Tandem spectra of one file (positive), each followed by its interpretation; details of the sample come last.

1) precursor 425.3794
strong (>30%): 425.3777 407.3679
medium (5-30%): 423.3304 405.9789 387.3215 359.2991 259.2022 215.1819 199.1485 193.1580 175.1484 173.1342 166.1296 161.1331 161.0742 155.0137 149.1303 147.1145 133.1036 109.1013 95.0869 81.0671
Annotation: Ion formula C30H49O+; adduct and structure open. Observed at 11.0 min.

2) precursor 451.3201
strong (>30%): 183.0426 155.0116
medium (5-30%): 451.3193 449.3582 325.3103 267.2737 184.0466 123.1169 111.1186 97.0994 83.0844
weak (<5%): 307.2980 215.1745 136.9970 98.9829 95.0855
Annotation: Ion formula probably C23H48O6P+. A better scan would help confirm this. Observed at 11.0 min.

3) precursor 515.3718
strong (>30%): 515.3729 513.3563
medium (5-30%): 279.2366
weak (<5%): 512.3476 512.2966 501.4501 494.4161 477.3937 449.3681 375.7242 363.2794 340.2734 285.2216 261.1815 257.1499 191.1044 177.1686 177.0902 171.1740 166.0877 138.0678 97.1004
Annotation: Ion formula probably C30H52NaO5+. A better scan would help confirm this. Observed at 11.0 min.

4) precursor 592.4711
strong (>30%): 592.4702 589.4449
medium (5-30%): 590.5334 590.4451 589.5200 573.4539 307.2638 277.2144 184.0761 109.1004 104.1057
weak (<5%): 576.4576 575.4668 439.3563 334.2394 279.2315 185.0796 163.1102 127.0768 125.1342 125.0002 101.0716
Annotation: Ion formula probably C32H67NO6P+. Observed at 11.0 min.

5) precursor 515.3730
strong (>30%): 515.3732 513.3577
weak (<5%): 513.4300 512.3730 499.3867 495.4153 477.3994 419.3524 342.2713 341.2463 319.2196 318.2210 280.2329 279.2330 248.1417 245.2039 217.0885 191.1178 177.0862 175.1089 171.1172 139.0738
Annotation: Ion formula probably C30H52NaO5+. A better scan would help confirm this. Observed at 11.1 min.

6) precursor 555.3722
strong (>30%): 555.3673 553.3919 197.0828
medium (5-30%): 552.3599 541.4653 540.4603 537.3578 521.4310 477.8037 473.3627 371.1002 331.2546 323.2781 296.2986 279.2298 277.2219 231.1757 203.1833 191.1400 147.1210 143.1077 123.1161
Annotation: Ion formula C34H51O6+; adduct and structure open. A better scan would help confirm this. Observed at 11.1 min.

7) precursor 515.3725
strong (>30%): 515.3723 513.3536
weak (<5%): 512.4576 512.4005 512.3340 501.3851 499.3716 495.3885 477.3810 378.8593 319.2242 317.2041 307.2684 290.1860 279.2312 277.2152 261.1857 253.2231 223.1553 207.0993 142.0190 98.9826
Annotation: Ion formula probably C30H52NaO5+. A better scan would help confirm this. Observed at 11.1 min.

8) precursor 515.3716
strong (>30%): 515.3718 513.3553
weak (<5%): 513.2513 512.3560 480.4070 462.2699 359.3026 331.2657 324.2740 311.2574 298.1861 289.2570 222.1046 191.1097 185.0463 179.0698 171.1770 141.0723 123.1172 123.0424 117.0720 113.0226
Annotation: Ion formula probably C30H52NaO5+. A better scan would help confirm this. Observed at 11.1 min.

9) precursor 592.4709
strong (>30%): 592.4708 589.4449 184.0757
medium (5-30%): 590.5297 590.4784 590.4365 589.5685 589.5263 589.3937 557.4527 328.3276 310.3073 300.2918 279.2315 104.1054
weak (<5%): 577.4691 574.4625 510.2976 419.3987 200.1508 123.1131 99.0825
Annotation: Ion formula probably C32H67NO6P+. Observed at 11.1 min.

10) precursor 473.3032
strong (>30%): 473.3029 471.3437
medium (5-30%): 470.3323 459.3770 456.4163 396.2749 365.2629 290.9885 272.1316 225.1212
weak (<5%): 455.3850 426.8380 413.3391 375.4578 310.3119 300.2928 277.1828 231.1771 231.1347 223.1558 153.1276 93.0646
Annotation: Ion formula probably C23H47NaO6P+. This ion alone may not settle the call. Observed at 11.1 min.

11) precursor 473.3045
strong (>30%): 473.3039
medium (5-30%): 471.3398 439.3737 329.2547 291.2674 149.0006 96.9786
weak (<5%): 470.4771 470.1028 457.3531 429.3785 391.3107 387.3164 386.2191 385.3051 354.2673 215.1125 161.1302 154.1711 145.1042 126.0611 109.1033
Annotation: Not annotated. Observed at 11.1 min.

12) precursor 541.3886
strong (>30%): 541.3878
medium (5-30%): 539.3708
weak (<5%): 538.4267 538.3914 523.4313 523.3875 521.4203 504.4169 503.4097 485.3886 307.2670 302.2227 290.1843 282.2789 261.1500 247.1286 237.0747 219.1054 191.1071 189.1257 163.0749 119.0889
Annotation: Ion formula probably C34H53O5+. A better scan would help confirm this. Observed at 11.1 min.

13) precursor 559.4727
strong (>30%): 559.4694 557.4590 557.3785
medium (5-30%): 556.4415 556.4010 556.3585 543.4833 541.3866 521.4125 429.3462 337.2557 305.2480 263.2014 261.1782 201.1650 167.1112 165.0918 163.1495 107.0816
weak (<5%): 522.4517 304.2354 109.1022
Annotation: Ion formula probably C36H63O4+. Observed at 11.1 min.

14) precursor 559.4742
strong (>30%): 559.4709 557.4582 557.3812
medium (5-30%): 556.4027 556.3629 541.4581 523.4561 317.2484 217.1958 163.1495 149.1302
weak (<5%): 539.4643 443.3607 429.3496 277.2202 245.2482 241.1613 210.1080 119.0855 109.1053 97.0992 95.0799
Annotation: Ion formula probably C36H63O4+. Observed at 11.1 min.

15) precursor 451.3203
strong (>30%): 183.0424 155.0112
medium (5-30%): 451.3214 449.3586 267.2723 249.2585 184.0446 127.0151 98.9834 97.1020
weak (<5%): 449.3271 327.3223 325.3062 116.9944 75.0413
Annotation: Ion formula probably C23H48O6P+. A better scan would help confirm this. Observed at 11.2 min.
Assigned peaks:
  451.3214 C23H48O6P+ precursor
  249.2585 C18H33+
  183.0424 C5H12O5P+
  155.0112 C3H8O5P+
  127.0151 C2H8O4P+
  98.9834 H4O4P+
  97.1020 C7H13+

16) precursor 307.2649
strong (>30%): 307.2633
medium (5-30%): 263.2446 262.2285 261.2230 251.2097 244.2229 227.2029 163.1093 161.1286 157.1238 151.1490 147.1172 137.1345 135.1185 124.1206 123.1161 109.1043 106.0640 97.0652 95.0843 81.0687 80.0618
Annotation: Ion formula C20H35O2+; adduct and structure open. A better scan would help confirm this. Observed at 11.2 min.

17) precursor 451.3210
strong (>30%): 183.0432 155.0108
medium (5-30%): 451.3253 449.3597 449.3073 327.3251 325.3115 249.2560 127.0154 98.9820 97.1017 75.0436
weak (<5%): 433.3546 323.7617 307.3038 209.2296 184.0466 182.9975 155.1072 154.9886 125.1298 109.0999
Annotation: Ion formula probably C23H48O6P+. A better scan would help confirm this. Observed at 11.2 min.

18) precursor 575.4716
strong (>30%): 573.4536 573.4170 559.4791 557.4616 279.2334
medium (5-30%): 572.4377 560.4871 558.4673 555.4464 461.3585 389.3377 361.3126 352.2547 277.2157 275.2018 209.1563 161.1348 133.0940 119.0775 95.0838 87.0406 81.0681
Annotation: Ion formula probably C36H63O5+. A better scan would help confirm this. Observed at 11.2 min.

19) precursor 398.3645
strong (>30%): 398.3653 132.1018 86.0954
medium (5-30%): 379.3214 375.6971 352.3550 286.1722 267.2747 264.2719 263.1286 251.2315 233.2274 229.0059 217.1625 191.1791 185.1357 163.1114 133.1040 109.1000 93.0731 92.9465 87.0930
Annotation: Tentatively 4-methyl-2-(octadecanoylamino)pentanoic acid, CCCCCCCCCCCCCCCCCC(=O)NC(CC(C)C)C(=O)O or a related isomer (C24H47NO3, [M+H]+). Likely class: Carboxylic acids and derivatives. Observed at 11.2 min.
Assigned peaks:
  398.3653 C24H48NO3+ precursor
  191.1791 C14H23+
  163.1114 C11H15O+
  132.1018 C6H14NO2+
  86.0954 C5H12N+
Chance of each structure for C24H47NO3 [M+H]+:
  4-methyl-2-(octadecanoylamino)pentanoic acid, CCCCCCCCCCCCCCCCCC(=O)NC(CC(C)C)C(=O)O: 21%
  2-(octadecanoylamino)hexanoic acid, CCCCCCCCCCCCCCCCCC(=O)NC(CCCC)C(=O)O: 4%
  not listed: 75%

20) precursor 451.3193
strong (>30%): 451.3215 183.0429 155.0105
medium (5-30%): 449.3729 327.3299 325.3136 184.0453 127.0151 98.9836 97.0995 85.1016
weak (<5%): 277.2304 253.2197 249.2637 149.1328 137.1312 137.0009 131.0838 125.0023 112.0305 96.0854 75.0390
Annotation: Ion formula probably C23H48O6P+. A better scan would help confirm this. Observed at 11.2 min.

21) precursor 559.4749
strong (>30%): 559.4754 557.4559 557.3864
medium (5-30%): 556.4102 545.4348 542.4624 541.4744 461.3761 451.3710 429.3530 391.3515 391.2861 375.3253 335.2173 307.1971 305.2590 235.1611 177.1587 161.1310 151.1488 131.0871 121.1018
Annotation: Ion formula probably C36H63O4+. Observed at 11.2 min.

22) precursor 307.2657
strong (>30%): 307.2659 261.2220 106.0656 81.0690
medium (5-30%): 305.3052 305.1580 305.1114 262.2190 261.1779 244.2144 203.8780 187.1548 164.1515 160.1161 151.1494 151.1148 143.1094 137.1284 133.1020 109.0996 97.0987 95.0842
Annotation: Mass differences fit C2H6O to 261.2220. Low-mass fragments fit 133.1020 C10H13+, 106.0656 C7H8N+. Observed at 11.2 min.

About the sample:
Sample origin: Mus musculus
Acquired on: maXis
Preparation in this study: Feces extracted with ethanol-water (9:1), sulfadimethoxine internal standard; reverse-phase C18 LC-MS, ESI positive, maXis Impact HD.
Run details: time: 11 months; material: feces; treatment: high-fat diet; strain: C57Bl/6; extract: ethanol-water (9:1); antibiotics: none; health: obese no IgA; genotype: Iga knockout; method: reverse phase C18, ESI positive, maXis Impact HD
Data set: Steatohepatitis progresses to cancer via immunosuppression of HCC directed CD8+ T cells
